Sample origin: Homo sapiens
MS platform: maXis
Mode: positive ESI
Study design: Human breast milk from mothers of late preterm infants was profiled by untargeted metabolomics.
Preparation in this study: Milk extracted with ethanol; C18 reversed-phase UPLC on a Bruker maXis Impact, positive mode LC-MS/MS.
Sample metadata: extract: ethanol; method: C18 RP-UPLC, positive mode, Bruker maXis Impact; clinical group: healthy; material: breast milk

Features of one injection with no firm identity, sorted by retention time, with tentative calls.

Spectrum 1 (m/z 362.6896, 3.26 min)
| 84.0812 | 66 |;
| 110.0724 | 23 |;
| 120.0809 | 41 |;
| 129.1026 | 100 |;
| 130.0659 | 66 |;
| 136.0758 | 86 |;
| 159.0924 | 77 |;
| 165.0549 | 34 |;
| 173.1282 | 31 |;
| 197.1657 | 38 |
By mass alone: 136.0758 C8H10NO+, 120.0809 C8H10N+, 84.0812 C5H10N+. Possible markers: 136.0758 (tyrosine immonium), 120.0809 (phenylalanine immonium), 84.0812 (lysine or pipecolate immonium). Formula: undetermined. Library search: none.

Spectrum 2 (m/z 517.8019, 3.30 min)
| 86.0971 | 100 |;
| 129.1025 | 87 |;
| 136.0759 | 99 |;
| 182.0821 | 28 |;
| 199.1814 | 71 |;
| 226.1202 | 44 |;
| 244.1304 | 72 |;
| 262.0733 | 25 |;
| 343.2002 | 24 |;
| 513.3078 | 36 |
By mass alone: 136.0759 C8H10NO+, 86.0971 C5H12N+. Possible markers: 136.0759 (tyrosine immonium), 86.0971 (leucine or isoleucine immonium). Formula: undetermined. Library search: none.

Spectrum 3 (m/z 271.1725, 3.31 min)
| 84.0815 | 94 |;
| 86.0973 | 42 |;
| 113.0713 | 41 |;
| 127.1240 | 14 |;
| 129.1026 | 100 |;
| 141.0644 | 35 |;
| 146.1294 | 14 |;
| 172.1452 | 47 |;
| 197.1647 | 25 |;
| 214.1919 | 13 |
Formula: undetermined. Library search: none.

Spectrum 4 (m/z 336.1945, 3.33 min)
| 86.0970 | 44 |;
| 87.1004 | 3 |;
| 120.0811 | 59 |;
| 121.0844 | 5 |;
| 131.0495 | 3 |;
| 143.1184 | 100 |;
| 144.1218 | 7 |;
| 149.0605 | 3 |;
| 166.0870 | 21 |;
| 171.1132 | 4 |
By mass alone: 143.1184 C7H15N2O+, 120.0811 C8H10N+, 86.0970 C5H12N+. Possible markers: 120.0811 (phenylalanine immonium), 86.0970 (leucine or isoleucine immonium). Formula: undetermined. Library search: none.

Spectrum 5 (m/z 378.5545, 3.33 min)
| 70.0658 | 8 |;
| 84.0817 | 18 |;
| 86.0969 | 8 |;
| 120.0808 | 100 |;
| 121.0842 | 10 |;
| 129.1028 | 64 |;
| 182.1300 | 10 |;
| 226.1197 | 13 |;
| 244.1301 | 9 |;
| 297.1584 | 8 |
By mass alone: 120.0808 C8H10N+, 86.0969 C5H12N+, 70.0658 C4H8N+. Possible markers: 120.0808 (phenylalanine immonium). Formula: undetermined. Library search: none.

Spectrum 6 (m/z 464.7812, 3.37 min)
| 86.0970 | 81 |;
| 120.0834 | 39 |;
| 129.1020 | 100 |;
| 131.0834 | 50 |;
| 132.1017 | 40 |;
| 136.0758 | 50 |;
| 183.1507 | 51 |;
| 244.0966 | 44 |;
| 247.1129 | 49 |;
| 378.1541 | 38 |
By mass alone: 136.0758 C8H10NO+, 132.1017 C6H14NO2+, 86.0970 C5H12N+. Possible markers: 136.0758 (tyrosine immonium), 86.0970 (leucine or isoleucine immonium). Formula: undetermined. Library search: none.

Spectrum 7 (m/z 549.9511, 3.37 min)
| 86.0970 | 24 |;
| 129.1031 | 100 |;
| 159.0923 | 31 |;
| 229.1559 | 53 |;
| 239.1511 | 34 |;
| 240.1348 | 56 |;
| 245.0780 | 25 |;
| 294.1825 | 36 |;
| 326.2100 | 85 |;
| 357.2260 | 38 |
By mass alone: 86.0970 C5H12N+. Possible markers: 86.0970 (leucine or isoleucine immonium). Formula: undetermined. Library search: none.

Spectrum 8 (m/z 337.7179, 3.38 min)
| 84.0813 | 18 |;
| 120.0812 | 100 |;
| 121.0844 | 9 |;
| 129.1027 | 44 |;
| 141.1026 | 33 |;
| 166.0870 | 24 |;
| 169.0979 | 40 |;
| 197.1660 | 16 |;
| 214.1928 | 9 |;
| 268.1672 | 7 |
By mass alone: 120.0812 C8H10N+, 84.0813 C5H10N+. Possible markers: 120.0812 (phenylalanine immonium), 84.0813 (lysine or pipecolate immonium). Formula: undetermined. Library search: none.

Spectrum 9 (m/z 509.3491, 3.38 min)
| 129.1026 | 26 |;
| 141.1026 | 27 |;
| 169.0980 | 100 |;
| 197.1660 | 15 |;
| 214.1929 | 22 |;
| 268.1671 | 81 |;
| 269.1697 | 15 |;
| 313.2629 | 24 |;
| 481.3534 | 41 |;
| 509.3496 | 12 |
Precursor loses CO to 481.3534. By mass alone: 141.1026 C7H13N2O+. Formula: undetermined. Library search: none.

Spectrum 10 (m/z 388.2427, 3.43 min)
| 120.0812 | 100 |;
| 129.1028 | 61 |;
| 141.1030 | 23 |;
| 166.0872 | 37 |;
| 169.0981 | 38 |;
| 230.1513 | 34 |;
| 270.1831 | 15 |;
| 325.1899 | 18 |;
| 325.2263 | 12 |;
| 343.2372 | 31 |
By mass alone: 120.0812 C8H10N+. Possible markers: 120.0812 (phenylalanine immonium). Formula: undetermined. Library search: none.

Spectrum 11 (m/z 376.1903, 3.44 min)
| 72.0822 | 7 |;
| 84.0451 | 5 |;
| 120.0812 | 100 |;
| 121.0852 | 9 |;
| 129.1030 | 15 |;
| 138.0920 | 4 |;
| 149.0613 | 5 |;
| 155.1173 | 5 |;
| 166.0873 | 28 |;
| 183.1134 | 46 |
By mass alone: 120.0812 C8H10N+, 84.0451 C4H6NO+. Possible markers: 120.0812 (phenylalanine immonium). Formula: undetermined. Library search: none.

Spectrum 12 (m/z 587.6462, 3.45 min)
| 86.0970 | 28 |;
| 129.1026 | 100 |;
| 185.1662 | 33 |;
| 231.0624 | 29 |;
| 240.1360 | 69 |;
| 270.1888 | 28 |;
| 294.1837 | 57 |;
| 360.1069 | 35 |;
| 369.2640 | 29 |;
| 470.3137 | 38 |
By mass alone: 86.0970 C5H12N+. Possible markers: 86.0970 (leucine or isoleucine immonium). Formula: undetermined. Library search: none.

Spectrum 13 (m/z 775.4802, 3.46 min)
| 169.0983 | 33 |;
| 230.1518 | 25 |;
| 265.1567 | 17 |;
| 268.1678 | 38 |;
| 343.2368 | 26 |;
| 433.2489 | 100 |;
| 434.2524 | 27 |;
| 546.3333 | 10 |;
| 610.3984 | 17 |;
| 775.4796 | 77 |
Formula: undetermined. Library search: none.

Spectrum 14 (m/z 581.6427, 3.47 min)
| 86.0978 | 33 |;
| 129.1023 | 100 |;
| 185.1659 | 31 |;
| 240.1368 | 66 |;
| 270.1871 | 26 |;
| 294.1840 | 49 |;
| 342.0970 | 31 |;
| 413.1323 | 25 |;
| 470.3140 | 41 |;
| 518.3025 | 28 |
Formula: undetermined. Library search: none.

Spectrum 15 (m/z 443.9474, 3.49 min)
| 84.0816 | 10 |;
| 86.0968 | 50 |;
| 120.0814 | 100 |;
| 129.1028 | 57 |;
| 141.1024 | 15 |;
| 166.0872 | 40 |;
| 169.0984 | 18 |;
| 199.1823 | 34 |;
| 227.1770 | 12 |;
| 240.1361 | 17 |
By mass alone: 141.1024 C7H13N2O+, 86.0968 C5H12N+. Possible markers: 86.0968 (leucine or isoleucine immonium). Formula: undetermined. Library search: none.

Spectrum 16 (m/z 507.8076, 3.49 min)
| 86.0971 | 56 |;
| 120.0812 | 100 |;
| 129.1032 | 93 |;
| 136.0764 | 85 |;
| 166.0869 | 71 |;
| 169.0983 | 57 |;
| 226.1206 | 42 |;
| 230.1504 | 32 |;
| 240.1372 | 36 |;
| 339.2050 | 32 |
By mass alone: 120.0812 C8H10N+, 86.0971 C5H12N+. Possible markers: 120.0812 (phenylalanine immonium), 86.0971 (leucine or isoleucine immonium). Formula: undetermined. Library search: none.

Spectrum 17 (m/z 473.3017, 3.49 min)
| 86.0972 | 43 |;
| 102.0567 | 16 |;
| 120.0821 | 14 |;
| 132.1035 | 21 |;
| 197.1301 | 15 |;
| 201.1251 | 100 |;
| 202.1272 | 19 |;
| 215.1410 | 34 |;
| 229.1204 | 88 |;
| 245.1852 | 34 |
Formula: undetermined. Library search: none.

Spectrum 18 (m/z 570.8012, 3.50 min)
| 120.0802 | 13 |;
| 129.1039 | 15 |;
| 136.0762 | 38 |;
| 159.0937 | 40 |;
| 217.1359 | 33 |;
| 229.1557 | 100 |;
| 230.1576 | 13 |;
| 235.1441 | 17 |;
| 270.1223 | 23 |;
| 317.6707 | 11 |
By mass alone: 136.0762 C8H10NO+, 120.0802 C8H10N+. Possible markers: 136.0762 (tyrosine immonium). Formula: undetermined. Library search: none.

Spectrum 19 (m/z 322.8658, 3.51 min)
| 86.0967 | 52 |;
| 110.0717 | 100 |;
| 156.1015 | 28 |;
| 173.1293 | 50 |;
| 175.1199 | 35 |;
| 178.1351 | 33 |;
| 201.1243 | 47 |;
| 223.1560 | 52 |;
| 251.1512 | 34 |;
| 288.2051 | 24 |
By mass alone: 86.0967 C5H12N+. Possible markers: 86.0967 (leucine or isoleucine immonium). Formula: undetermined. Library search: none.

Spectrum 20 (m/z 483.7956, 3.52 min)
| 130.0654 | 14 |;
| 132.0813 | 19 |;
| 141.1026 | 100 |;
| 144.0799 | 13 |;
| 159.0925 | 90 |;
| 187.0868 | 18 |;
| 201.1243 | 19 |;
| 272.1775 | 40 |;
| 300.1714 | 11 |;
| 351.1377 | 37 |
By mass alone: 144.0799 C10H10N+, 141.1026 C7H13N2O+, 132.0813 C9H10N+, 130.0654 C9H8N+. Formula: undetermined. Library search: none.

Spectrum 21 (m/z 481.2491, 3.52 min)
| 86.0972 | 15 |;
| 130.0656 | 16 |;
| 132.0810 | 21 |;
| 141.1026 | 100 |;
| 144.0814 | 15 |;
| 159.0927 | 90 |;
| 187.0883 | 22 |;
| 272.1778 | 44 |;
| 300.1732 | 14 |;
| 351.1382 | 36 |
By mass alone: 141.1026 C7H13N2O+, 132.0810 C9H10N+, 130.0656 C9H8N+. Possible markers: 130.0656 (indole methylene). Formula: undetermined. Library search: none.

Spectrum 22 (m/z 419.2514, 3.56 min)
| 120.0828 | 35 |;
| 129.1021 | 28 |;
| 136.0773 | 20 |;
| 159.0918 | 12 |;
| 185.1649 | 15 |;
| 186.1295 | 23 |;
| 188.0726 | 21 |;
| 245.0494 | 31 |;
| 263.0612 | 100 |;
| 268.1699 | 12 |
Formula: undetermined. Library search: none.

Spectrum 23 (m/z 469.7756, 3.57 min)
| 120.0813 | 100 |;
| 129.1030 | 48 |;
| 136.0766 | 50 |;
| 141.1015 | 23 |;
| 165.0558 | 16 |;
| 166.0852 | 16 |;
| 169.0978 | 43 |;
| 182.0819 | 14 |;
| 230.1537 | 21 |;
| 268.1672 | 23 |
By mass alone: 120.0813 C8H10N+. Possible markers: 120.0813 (phenylalanine immonium). Formula: undetermined. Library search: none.

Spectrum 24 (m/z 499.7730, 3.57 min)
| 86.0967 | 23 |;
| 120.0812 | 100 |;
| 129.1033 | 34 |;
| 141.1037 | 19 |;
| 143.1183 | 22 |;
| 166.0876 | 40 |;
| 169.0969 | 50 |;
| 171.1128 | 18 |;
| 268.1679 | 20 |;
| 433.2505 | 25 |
By mass alone: 143.1183 C7H15N2O+, 120.0812 C8H10N+, 86.0967 C5H12N+. Possible markers: 120.0812 (phenylalanine immonium), 86.0967 (leucine or isoleucine immonium). Formula: undetermined. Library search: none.

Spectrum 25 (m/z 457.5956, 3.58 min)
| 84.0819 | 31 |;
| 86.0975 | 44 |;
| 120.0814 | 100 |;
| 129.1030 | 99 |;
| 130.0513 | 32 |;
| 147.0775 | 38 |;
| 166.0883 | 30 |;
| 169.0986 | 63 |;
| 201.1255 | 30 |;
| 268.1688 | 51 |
Formula: undetermined. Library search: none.

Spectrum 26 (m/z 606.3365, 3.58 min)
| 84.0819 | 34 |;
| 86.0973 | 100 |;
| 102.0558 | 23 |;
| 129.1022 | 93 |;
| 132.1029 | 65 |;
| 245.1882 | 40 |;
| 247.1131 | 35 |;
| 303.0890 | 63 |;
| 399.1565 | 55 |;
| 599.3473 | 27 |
Formula: undetermined. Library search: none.

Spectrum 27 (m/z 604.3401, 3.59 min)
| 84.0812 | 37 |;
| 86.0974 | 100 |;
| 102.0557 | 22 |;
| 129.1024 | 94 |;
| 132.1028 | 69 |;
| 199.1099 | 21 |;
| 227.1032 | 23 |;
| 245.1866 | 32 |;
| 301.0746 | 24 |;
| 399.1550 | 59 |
By mass alone: 84.0812 C5H10N+. Possible markers: 84.0812 (lysine or pipecolate immonium). Formula: undetermined. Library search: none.

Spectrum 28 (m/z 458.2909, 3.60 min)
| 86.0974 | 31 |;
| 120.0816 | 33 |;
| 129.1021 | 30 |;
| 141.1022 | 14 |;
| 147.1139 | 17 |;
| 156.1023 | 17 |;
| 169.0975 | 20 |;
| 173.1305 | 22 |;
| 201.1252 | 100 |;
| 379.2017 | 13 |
By mass alone: 156.1023 C8H14NO2+, 141.1022 C7H13N2O+. Formula: undetermined. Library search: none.

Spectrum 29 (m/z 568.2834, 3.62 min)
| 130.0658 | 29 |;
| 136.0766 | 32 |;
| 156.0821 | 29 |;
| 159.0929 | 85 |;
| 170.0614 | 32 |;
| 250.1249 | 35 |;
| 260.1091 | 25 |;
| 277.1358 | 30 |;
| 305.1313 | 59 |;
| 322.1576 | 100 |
Formula: undetermined. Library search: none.

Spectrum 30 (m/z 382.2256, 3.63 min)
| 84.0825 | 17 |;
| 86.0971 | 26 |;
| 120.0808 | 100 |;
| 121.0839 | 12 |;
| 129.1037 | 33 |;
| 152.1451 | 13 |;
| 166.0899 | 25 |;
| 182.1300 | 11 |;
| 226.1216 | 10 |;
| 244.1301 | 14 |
By mass alone: 120.0808 C8H10N+, 86.0971 C5H12N+. Possible markers: 120.0808 (phenylalanine immonium), 86.0971 (leucine or isoleucine immonium). Formula: undetermined. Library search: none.

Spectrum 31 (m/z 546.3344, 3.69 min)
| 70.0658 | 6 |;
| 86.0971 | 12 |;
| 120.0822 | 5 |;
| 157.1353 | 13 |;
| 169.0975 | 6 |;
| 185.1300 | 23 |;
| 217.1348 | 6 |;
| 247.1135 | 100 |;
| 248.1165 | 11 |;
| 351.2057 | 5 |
By mass alone: 86.0971 C5H12N+, 70.0658 C4H8N+. Formula: undetermined. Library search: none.

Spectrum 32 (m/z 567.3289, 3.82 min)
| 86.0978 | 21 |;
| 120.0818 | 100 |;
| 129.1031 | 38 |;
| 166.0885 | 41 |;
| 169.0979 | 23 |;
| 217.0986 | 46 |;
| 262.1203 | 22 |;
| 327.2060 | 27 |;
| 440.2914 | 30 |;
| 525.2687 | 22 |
Formula: undetermined. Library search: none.

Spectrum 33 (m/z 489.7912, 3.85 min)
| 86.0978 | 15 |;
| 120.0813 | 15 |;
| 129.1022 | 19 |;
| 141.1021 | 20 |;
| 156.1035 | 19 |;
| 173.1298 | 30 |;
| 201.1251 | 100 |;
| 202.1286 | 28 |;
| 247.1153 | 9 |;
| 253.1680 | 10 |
By mass alone: 141.1021 C7H13N2O+, 120.0813 C8H10N+. Formula: undetermined. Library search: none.

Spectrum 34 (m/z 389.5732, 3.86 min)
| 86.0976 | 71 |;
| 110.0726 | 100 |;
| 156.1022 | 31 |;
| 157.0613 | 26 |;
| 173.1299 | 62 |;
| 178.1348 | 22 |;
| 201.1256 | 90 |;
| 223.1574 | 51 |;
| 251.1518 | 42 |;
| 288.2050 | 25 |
By mass alone: 156.1022 C8H14NO2+. Formula: undetermined. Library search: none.
